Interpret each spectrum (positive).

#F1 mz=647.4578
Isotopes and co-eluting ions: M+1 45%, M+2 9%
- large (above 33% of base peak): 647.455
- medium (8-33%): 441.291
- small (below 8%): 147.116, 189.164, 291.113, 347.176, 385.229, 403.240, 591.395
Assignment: Fragments: 591.395 C38H56O3P+, 347.176 C20H28O3P+. Tentatively Irgafos 168, CC(C)(C)c1ccc(OP(Oc2ccc(C(C)(C)C)cc2C(C)(C)C)Oc2ccc(C(C)(C)C)cc2C(C)(C)C)c(C(C)(C)C)c1 or a related isomer (C42H63O3P, [M+H]+). Likely class: Benzene and substituted derivatives. (p = 0.54). RT = 15.0 min CE 25.
Possible structures for C42H63O3P [M+H]+ (probability): Irgafos 168, CC(C)(C)c1ccc(OP(Oc2ccc(C(C)(C)C)cc2C(C)(C)C)Oc2ccc(C(C)(C)C)cc2C(C)(C)C)c(C(C)(C)C)c1 (0.31); tris(3,5-ditert-butylphenyl) phosphite, CC(C)(C)c1cc(OP(Oc2cc(C(C)(C)C)cc(C(C)(C)C)c2)Oc2cc(C(C)(C)C)cc(C(C)(C)C)c2)cc(C(C)(C)C)c1 (0.07); other (0.62)

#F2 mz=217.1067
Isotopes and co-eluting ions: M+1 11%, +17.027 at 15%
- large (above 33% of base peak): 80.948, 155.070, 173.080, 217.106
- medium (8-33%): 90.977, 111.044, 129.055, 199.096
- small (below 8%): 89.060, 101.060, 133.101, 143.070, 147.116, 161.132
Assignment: Fragment formulas: 199.096 C10H15O4+, 173.080 C8H13O4+, 155.070 C8H11O3+, 111.044 C6H7O2+. Ion C10H17O5+, likely [M+H]+ of C10H16O5; structure open. (p = 0.79). RT = 15.0 min CE 25.
Possible structures (probability): Lactone G (AA-DEG), O=C1CCCCC(=O)OCCOCCO1 as [M+H]+ (0.29); bis(2-hydroxyethyl) hexanedioate, O=C(CCCCC(=O)OCCO)OCCO as [M+H-H2O]+ (0.05); other (0.66)

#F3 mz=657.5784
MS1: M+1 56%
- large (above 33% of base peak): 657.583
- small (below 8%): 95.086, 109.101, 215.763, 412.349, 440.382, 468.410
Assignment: Fragments with one fitting formula: 109.101 C8H13+, 95.086 C7H11+. RT = 15.0 min CE 25.

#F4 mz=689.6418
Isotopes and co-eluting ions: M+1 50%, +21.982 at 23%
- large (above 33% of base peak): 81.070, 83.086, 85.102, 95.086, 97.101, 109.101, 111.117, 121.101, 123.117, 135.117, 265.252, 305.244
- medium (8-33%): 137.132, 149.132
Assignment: Main product ions: 95.086 C7H11+, 81.070 C6H9+. Ion C45H85O4+, likely [M+H-H2O]+ of C45H86O5; structure open. (p = 0.86). RT = 15.0 min CE 25.

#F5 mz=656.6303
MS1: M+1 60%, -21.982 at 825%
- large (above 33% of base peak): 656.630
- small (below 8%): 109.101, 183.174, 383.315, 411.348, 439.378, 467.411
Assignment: The ion is C42H83NNaO2+. Another ion of the same compound would help confirm this. RT = 15.0 min CE 25.

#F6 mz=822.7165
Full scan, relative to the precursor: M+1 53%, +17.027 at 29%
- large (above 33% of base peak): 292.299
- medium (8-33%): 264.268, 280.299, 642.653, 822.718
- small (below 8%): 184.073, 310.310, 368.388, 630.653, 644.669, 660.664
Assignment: Assigned ions: 660.664 C44H86NO2+, 644.669 C44H86NO+, 310.310 C20H40NO+, 280.299 C19H38N+, 264.268 C18H34N+. The ion is C50H96NO7+. RT = 15.0 min CE 25.

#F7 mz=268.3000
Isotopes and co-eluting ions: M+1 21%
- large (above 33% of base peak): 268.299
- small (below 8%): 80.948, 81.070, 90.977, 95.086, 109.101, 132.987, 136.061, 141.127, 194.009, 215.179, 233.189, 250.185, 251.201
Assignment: Unassigned. RT = 15.1 min CE 25.

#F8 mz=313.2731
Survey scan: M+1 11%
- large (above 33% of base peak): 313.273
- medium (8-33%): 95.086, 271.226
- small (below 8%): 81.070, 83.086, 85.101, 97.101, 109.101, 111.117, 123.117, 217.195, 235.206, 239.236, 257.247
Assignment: Fragments: 271.226 C16H31O3+, 95.086 C7H11+, 85.101 C6H13+. Probably MG 16:0, C19H38O4, as [M+H-H2O]+. (p = 0.72). RT = 15.1 min CE 25.

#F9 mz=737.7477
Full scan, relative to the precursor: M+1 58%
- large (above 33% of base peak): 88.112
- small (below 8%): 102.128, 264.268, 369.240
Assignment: Candidate ion formulas, none certain: C47H97N2O3+, score 0.83. If right, neutral C47H96N2O3, [M+H]+. If C47H97N2O3+: fragment formulas: 264.268 C18H34N+, 88.112 C5H14N+. RT = 15.1 min CE 25.

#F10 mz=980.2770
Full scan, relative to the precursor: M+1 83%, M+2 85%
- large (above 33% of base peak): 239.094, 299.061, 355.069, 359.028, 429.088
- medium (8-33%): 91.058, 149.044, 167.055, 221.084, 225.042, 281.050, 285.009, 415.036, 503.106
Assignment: Reads as siloxane background ion. (p = 0.95). RT = 15.1 min CE 25.

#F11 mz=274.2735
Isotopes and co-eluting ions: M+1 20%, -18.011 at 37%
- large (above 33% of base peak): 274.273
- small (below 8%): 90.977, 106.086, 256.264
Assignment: Peaks explained: 256.264 C16H34NO+, 106.086 C4H12NO2+. The ion is C16H36NO2+. (p = 1.00). RT = 15.1 min CE 25.
Possible structures (probability): Palmitic acid, CCCCCCCCCCCCCCCC(=O)O as [M+NH4]+ (0.30); Lauryldiethanolamine, CCCCCCCCCCCCN(CCO)CCO as [M+H]+ (0.07); other (0.63)

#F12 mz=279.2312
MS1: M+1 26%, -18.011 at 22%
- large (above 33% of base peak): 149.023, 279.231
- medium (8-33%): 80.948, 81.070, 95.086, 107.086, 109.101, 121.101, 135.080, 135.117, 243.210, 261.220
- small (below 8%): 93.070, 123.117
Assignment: Fragments: 121.101 C9H13+, 95.086 C7H11+. The ion is C18H31O2+. RT = 15.1 min CE 25.

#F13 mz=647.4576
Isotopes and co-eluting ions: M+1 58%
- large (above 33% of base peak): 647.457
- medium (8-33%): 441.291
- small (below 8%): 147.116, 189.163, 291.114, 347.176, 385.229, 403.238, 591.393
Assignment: Tentatively Irgafos 168, CC(C)(C)c1ccc(OP(Oc2ccc(C(C)(C)C)cc2C(C)(C)C)Oc2ccc(C(C)(C)C)cc2C(C)(C)C)c(C(C)(C)C)c1 or a related isomer (C42H63O3P, [M+H]+). Likely class: Benzene and substituted derivatives. (p = 0.54). RT = 15.1 min CE 25.
Possible structures for C42H63O3P [M+H]+ (probability): Irgafos 168, CC(C)(C)c1ccc(OP(Oc2ccc(C(C)(C)C)cc2C(C)(C)C)Oc2ccc(C(C)(C)C)cc2C(C)(C)C)c(C(C)(C)C)c1 (0.31); tris(3,5-ditert-butylphenyl) phosphite, CC(C)(C)c1cc(OP(Oc2cc(C(C)(C)C)cc(C(C)(C)C)c2)Oc2cc(C(C)(C)C)cc(C(C)(C)C)c2)cc(C(C)(C)C)c1 (0.07); other (0.62)

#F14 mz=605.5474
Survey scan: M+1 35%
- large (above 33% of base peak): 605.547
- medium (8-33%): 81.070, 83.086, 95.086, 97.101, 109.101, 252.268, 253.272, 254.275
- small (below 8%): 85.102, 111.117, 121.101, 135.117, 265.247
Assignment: Fragments with one fitting formula: 109.101 C8H13+, 97.101 C7H13+, 95.086 C7H11+, 83.086 C6H11+, 81.070 C6H9+. RT = 15.2 min CE 25.

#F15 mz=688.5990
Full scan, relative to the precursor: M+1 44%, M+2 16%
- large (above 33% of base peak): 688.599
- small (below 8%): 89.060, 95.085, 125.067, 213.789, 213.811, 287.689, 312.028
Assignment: The ion is C42H83KNO3+. Another ion of the same compound would help confirm this. RT = 15.2 min CE 25.

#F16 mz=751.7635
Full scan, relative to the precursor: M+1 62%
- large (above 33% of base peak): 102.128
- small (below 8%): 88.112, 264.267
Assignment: Candidate ion formulas, none certain: C48H99N2O3+, score 0.61. If right, neutral C48H98N2O3, [M+H]+. Fragments with one fitting formula: 102.128 C6H16N+. RT = 15.2 min CE 25.

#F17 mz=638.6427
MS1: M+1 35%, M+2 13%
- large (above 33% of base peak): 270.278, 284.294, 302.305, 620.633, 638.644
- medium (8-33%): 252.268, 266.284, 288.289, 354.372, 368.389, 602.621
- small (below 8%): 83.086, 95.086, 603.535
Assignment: Assigned ions: 620.633 C41H82NO2+, 284.294 C18H38NO+. Probably Cer 41:0;O2, C41H83NO3, as [M+H]+. (p = 0.78). RT = 15.2 min CE 25.

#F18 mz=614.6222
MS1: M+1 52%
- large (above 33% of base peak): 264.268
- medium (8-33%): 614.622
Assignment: Probably Cer 42:1;O2, C42H83NO3, as [M+H-2H2O]+. (p = 0.88). RT = 15.2 min CE 25.

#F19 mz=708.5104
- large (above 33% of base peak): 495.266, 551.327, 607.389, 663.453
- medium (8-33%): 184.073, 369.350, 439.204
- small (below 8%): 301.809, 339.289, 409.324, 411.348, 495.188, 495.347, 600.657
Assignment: Candidate ion formulas, none certain: C44H71NO4P+, score 0.14. The spectrum may be mixed. RT = 15.2 min CE 25.

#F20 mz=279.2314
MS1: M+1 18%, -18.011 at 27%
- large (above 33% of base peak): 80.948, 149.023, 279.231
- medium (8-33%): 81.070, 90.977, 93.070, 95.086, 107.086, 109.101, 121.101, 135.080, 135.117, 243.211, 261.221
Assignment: Fragment formulas: 261.221 C18H29O+, 121.101 C9H13+, 95.086 C7H11+, 81.070 C6H9+. The ion is C18H31O2+. RT = 15.2 min CE 25.

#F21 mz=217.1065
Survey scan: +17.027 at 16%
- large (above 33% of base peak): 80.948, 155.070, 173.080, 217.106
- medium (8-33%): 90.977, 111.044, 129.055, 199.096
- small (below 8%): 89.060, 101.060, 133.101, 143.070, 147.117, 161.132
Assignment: Fragment formulas: 173.080 C8H13O4+, 155.070 C8H11O3+. Ion C10H17O5+, likely [M+H]+ of C10H16O5; structure open. (p = 0.79). RT = 15.2 min CE 25.
Possible structures (probability): Lactone G (AA-DEG), O=C1CCCCC(=O)OCCOCCO1 as [M+H]+ (0.29); bis(2-hydroxyethyl) hexanedioate, O=C(CCCCC(=O)OCCO)OCCO as [M+H-H2O]+ (0.05); other (0.66)

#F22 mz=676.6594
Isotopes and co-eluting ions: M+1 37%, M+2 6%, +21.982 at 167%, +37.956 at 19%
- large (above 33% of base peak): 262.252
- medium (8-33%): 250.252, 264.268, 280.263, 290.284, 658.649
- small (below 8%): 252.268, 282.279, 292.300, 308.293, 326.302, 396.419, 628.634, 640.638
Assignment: Peaks explained: 658.649 C44H84NO2+, 290.284 C20H36N+, 264.268 C18H34N+, 262.252 C18H32N+. Tentatively the lipid Cer 44:2;O2 (C44H85NO3, [M+H]+). (p = 0.67). RT = 15.2 min CE 25.

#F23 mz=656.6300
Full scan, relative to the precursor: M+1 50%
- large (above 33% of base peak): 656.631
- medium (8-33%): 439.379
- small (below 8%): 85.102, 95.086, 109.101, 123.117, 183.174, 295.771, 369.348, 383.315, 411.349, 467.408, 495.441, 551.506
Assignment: The ion is C42H83NNaO2+. Another ion of the same compound would help confirm this. RT = 15.3 min CE 25.

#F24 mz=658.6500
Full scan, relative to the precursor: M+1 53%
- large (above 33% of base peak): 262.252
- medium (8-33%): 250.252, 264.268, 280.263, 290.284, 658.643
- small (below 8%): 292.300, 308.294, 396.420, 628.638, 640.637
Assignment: Peaks explained: 290.284 C20H36N+, 280.263 C18H34NO+, 262.252 C18H32N+. Probably Cer 44:2;O2, C44H85NO3, as [M+H-H2O]+. (p = 0.70). RT = 15.3 min CE 25.

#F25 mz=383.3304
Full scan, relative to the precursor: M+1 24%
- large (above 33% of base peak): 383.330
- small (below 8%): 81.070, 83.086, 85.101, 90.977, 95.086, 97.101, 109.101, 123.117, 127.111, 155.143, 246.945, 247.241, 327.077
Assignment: Main product ions: 247.241 C18H31+, 109.101 C8H13+, 95.086 C7H11+, 81.070 C6H9+. Ion C27H43O+, likely [M+H]+ of C27H42O; structure open. (p = 0.75). RT = 15.3 min CE 25.
Possible structures for C27H42O [M+H]+ (probability): 3,5-cholestadien-7-one, CC(C)CCCC(C)C1CCC2C3C(=O)C=C4C=CCCC4(C)C3CCC12C (0.15); CC(C)CCCC(C)C1CCC2C3C(C=O)=C4C=CCCC4(C)C3CCC12C (0.09); CC(C)CCCC(C)C1CCC2C3C=CC4=CC(O)C=CC4(C)C3CCC12C (0.08); CC(C)CCCC(C)C1CCC2C3CC(=O)C4=CC=CCC4(C)C3CCC12C (0.04); CC(C)CCCC(C)C1CCC2C3CC=C4C(=O)C=CCC4(C)C3CCC12C (0.03); other (0.61)

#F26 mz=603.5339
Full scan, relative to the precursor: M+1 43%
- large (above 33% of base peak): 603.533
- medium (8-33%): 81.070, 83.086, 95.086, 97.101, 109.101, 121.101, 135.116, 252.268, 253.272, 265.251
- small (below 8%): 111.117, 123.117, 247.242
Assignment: Best ion formula, uncertain: C39H71O4+. This spectrum alone may not be enough to confirm it. (p = 0.62). RT = 15.3 min CE 25.

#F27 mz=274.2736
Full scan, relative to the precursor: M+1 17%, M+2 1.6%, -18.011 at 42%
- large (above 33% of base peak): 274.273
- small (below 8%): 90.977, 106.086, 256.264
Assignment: Fragment formulas: 256.264 C16H34NO+, 106.086 C4H12NO2+. The ion is C16H36NO2+. (p = 0.97). RT = 15.3 min CE 25.
Possible structures (probability): Palmitic acid, CCCCCCCCCCCCCCCC(=O)O as [M+NH4]+ (0.30); Lauryldiethanolamine, CCCCCCCCCCCCN(CCO)CCO as [M+H]+ (0.06); other (0.64)

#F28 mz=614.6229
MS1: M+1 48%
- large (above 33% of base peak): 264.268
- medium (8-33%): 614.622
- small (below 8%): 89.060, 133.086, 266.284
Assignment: Probably Cer 42:1;O2, C42H83NO3, as [M+H-2H2O]+. A better scan would help confirm this. (p = 0.82). RT = 15.3 min CE 25.

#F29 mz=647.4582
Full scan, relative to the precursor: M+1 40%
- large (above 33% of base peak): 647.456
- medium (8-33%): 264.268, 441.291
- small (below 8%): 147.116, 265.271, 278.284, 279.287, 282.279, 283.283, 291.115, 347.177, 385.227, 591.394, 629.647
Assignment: Peaks explained: 347.177 C20H28O3P+, 291.115 C16H20O3P+. Ion C42H64O3P+, likely [M+H]+ of C42H63O3P; structure open. RT = 15.3 min CE 25.

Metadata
Source: Homo sapiens
MS platform: ABI Sciex 6600 TripleTOF
Run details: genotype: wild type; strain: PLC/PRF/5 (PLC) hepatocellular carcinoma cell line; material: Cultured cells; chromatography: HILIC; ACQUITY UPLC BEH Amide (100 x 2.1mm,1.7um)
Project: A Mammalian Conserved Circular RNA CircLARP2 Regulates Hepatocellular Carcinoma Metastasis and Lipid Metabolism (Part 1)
